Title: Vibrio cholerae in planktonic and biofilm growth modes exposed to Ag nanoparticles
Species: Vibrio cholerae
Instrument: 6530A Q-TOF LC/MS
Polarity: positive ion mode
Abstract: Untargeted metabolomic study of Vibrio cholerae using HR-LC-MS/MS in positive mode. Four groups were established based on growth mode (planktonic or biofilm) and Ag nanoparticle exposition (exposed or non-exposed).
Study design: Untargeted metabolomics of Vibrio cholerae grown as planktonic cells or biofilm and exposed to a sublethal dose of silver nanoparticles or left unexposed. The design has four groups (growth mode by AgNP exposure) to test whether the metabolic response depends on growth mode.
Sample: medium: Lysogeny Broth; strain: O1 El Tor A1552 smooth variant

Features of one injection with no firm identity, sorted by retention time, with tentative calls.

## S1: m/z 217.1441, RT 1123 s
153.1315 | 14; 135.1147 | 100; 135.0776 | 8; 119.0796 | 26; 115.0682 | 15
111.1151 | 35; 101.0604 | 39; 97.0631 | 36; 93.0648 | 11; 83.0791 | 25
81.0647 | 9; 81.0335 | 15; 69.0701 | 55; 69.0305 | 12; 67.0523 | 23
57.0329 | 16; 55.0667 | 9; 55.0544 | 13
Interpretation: Ion formula C11H21O4+; adduct and structure open. A better scan would help confirm this. Some main peaks are unassigned, so the spectrum may be mixed.

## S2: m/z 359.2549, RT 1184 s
271.1956 | 25; 208.1687 | 10 (C13H22NO+ loss of C5H13NO4); 198.1832 | 5 (C12H24NO+ loss of C6H11NO4); 180.1742 | 14 (C12H22N+ loss of C6H13NO5); 163.1533 | 9
149.1296 | 6; 134.0786 | 8; 131.0842 | 6 (C10H11+); 124.1105 | 6; 116.0702 | 100 (C5H10NO2+)
111.0792 | 3; 107.0822 | 5 (C3H11N2O2+); 106.0845 | 11; 97.0949 | 4; 95.0852 | 6 (C7H11+)
81.0641 | 5; 71.0454 | 4; 70.0648 | 9 (C4H8N+)
Interpretation: Ion formula probably C18H35N2O5+. A better scan would help confirm this.

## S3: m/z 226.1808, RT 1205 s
208.1711 | 34; 198.1816 | 25; 180.1752 | 69 (C12H22N+ loss of CH2O2); 163.1508 | 48; 138.1271 | 21 (C9H16N+ loss of C4H8O2)
124.1123 | 21 (C8H14N+ loss of C5H10O2); 121.1011 | 30 (C9H13+ loss of C4H11NO2); 111.0793 | 29 (C7H11O+ loss of C6H13NO); 107.0860 | 20 (C8H11+ loss of C5H13NO2); 97.1005 | 18 (C7H13+ loss of C6H11NO2)
97.0642 | 21 (C6H9O+ loss of C7H15NO); 95.0858 | 92 (C7H11+ loss of C6H13NO2); 86.0564 | 23; 83.0842 | 53 (C6H11+ loss of C7H13NO2); 81.0694 | 58 (C6H9+ loss of C7H15NO2)
69.0672 | 24; 57.0694 | 36 (C4H9+ loss of C9H15NO2); 55.0555 | 100
Interpretation: Ion formula C13H24NO2+; adduct and structure open.

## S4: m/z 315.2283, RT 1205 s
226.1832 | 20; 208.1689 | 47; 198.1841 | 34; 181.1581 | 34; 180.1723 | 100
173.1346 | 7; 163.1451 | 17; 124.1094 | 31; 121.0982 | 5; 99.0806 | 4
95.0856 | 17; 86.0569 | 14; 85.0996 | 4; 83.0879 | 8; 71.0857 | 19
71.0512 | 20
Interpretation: Low-mass fragments fit 95.0856 C7H11+, 71.0857 C5H11+.

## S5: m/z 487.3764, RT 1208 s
226.1812 | 66; 208.1703 | 100 (C13H22NO+); 198.1815 | 14; 180.1737 | 52 (C12H22N+); 163.1468 | 35 (C12H19+)
138.1277 | 9 (C9H16N+); 121.1026 | 19; 110.0959 | 8 (C7H12N+); 107.0858 | 12 (C8H11+); 100.0766 | 18
97.0986 | 14; 97.0641 | 8 (C6H9O+); 95.0861 | 10 (C7H11+); 93.0674 | 13; 83.0841 | 15 (C6H11+)
81.0666 | 14; 71.0840 | 8; 57.0700 | 8 (C4H9+)
Interpretation: Ion formula probably C26H51N2O6+.

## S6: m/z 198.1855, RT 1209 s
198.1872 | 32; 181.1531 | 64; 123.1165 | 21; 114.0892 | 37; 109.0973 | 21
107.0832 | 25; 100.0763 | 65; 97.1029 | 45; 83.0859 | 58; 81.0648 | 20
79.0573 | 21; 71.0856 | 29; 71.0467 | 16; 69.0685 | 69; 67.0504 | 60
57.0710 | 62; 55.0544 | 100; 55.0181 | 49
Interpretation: Likely formula C12H23NO ([M+H]+, ion C12H24NO+).

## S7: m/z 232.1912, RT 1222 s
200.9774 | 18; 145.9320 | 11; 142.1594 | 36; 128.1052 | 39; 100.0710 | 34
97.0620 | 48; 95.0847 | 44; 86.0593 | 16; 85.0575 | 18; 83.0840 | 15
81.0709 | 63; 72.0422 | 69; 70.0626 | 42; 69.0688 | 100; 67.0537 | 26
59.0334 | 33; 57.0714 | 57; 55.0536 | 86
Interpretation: Ion formula C12H26NO3+; adduct and structure open. A better scan would help confirm this.

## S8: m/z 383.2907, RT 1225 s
350.7981 | 4; 347.2742 | 6; 227.2224 | 6; 210.1861 | 100 (C13H24NO+ loss of C8H15NO3); 210.1091 | 14
119.0850 | 10 (C9H11+)
Interpretation: Ion formula probably C21H39N2O4+. A better scan would help confirm this.

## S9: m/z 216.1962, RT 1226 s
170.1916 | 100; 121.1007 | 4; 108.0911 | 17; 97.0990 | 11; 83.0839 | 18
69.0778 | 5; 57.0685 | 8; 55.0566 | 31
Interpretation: Ion formula probably C12H26NO2+. Another ion of the same compound would help confirm this.

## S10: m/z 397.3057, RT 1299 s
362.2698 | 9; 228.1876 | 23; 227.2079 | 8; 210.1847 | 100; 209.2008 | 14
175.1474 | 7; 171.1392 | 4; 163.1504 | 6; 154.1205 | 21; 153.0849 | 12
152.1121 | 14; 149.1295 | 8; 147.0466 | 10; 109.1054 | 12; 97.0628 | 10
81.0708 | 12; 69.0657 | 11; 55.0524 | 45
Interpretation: Ion formula probably C22H41N2O4+. A better scan would help confirm this. Some main peaks are unassigned, so the spectrum may be mixed.

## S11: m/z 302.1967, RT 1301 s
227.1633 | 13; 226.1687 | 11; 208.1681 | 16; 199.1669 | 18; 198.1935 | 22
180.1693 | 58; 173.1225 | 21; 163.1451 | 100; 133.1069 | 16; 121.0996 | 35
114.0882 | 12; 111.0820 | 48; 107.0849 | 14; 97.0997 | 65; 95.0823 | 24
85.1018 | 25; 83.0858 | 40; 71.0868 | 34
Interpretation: Ion formula probably C15H28NO5+. Some main peaks are unassigned, so the spectrum may be mixed.

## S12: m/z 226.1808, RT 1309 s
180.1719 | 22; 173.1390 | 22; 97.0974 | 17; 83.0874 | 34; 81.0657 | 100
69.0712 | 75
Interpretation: Ion formula C13H24NO2+; adduct and structure open. A better scan would help confirm this. Some main peaks are unassigned, so the spectrum may be mixed.

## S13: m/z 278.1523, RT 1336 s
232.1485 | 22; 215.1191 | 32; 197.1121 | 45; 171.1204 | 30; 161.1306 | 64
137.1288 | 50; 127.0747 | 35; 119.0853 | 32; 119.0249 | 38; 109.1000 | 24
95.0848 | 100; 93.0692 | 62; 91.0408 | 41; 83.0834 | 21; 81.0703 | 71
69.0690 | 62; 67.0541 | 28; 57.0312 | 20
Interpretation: Low-mass fragments fit 119.0853 C9H11+, 95.0848 C7H11+, 93.0692 C7H9+, 81.0703 C6H9+, 69.0690 C5H9+, 67.0541 C5H7+.

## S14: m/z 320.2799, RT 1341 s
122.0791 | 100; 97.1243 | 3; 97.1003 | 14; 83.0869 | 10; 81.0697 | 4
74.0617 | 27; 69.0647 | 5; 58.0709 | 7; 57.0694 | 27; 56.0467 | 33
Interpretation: Ion formula probably C17H38NO4+. A better scan would help confirm this. Some main peaks are unassigned, so the spectrum may be mixed.

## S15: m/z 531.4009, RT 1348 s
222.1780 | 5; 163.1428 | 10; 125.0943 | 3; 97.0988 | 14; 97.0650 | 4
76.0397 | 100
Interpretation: Low-mass fragments fit 163.1428 C7H19N2O2+, 76.0397 C2H6NO2+.

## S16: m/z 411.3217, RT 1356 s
376.2768 | 9; 371.1143 | 8; 210.1815 | 68; 200.1602 | 9; 199.1728 | 9
196.1703 | 100 (C12H22NO+); 184.1336 | 8 (C10H18NO2+); 182.2016 | 7; 182.1540 | 65 (C11H20NO+); 147.9940 | 9
121.0976 | 8 (C4H13N2O2+); 95.0857 | 5 (C7H11+); 86.0543 | 7; 83.0866 | 19; 69.0667 | 19
55.0690 | 4
Interpretation: Ion formula probably C23H43N2O4+. A better scan would help confirm this.

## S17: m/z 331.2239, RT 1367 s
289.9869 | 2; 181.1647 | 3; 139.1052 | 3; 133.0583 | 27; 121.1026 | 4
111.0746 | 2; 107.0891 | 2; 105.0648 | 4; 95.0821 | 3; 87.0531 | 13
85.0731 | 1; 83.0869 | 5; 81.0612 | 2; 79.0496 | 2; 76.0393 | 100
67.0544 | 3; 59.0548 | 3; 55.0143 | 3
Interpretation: Candidate ion formulas, none certain: C16H31N2O5+, score 0.12. Low-mass fragments fit 76.0393 C2H6NO2+.

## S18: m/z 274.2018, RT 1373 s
225.0240 | 5; 210.2128 | 8; 163.1458 | 7; 111.1106 | 8; 111.0779 | 8
97.1010 | 14 (C7H13+ loss of C7H15NO4); 97.0654 | 4; 95.0869 | 3; 83.0861 | 21 (C6H11+ loss of C8H17NO4); 76.0390 | 100 (C2H6NO2+ loss of C12H22O2)
71.0849 | 5 (C5H11+); 55.0630 | 28; 55.0286 | 8
Interpretation: Likely formula C14H27NO4 ([M+H]+, ion C14H28NO4+). Class: Carboxylic acids and derivatives. A better scan would help confirm this.

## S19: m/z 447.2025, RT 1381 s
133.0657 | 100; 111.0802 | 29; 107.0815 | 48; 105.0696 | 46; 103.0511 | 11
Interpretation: Ion formula probably C24H31O8+. A better scan would help confirm this.

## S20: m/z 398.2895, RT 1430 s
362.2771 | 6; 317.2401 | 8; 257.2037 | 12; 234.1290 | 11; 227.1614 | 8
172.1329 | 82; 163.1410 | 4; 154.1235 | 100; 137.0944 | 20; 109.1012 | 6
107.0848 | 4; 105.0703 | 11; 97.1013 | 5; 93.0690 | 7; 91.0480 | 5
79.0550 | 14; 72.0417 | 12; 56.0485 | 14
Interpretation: Ion formula C22H40NO5+; adduct and structure open. A better scan would help confirm this.

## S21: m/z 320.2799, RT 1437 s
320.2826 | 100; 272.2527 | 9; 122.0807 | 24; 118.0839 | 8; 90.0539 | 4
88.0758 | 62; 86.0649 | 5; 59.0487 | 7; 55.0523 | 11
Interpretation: Candidate ion formulas, none certain: C17H38NO4+, score 0.43. Low-mass fragments fit 122.0807 C4H12NO3+, 90.0539 C3H8NO2+, 88.0758 C4H10NO+, 59.0487 C3H7O+.

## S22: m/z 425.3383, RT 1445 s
407.3058 | 5; 389.3008 | 3; 372.2912 | 4; 227.2107 | 11 (C13H27N2O+ loss of C11H18O3); 210.1838 | 100 (C13H24NO+)
209.1989 | 11; 196.1650 | 7; 182.1540 | 60 (C11H20NO+); 170.1482 | 19; 114.0946 | 9
109.0914 | 4; 97.0957 | 4; 84.0827 | 5; 81.0693 | 8 (C6H9+); 70.0650 | 6 (C4H8N+)
69.0711 | 7; 57.0640 | 5; 55.0530 | 7 (C4H7+)
Interpretation: Ion formula probably C24H45N2O4+. A better scan would help confirm this.

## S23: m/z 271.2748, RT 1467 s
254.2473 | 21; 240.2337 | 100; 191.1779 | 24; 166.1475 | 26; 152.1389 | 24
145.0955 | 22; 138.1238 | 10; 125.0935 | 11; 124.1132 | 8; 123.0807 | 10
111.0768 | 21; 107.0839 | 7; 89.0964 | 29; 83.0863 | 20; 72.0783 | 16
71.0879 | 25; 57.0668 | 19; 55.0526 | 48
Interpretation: Ion formula C16H35N2O+; adduct and structure open. A better scan would help confirm this. Some main peaks are unassigned, so the spectrum may be mixed.

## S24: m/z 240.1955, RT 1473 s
187.1418 | 10; 135.1104 | 24; 111.0442 | 10 (C6H7O2+ loss of C8H19N); 109.0994 | 51; 107.0823 | 21
105.0684 | 20 (C8H9+ loss of C6H17NO2); 97.0617 | 13; 95.0853 | 100 (C7H11+ loss of C7H15NO2); 85.1030 | 12; 83.0840 | 9
81.0702 | 47 (C6H9+ loss of C8H17NO2); 79.0531 | 10 (C6H7+ loss of C8H19NO2); 77.0339 | 12; 71.0837 | 38; 71.0476 | 9
67.0536 | 29 (C5H7+ loss of C9H19NO2); 55.0552 | 14 (C4H7+ loss of C10H19NO2); 55.0201 | 11
Interpretation: Ion formula C14H26NO2+; adduct and structure open. A better scan would help confirm this.

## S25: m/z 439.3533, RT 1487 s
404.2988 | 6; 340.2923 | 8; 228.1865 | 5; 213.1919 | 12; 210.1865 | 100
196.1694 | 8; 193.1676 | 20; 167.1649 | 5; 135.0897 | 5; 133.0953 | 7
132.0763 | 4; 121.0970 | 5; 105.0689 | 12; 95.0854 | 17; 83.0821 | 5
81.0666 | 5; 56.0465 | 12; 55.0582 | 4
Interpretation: Ion formula probably C25H47N2O4+. A better scan would help confirm this.
